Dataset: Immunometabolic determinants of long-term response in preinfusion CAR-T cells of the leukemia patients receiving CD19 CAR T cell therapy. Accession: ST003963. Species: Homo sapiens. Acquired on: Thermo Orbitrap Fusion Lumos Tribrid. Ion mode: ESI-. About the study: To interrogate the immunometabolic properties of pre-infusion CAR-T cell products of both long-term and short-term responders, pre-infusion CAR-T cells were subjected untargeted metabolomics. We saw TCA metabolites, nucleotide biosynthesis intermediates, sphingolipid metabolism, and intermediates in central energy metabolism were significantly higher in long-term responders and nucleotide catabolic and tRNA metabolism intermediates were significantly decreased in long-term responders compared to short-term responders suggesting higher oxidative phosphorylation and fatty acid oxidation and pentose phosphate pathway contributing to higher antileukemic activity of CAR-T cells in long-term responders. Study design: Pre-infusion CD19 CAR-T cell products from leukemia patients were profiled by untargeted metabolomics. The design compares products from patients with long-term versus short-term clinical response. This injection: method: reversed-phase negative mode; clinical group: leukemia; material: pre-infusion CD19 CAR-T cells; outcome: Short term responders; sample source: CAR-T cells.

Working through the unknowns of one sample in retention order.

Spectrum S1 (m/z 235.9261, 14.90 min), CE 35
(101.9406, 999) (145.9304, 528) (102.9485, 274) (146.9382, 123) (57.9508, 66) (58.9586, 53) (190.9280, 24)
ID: Reads as inorganic or metal-containing ion. Confidence 0.80.

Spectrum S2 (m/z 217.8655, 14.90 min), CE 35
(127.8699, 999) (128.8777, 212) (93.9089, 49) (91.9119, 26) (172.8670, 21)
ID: Reads as inorganic or metal-containing ion. Confidence 0.80.

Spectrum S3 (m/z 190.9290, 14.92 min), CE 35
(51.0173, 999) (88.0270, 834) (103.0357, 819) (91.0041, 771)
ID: Reads as inorganic or metal-containing ion. A better scan would help confirm this. Confidence 0.78.

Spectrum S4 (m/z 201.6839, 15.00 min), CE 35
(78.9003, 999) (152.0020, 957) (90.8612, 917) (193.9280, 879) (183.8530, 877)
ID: Reads as inorganic or metal-containing ion. Confidence 0.65. The spectrum may be mixed.
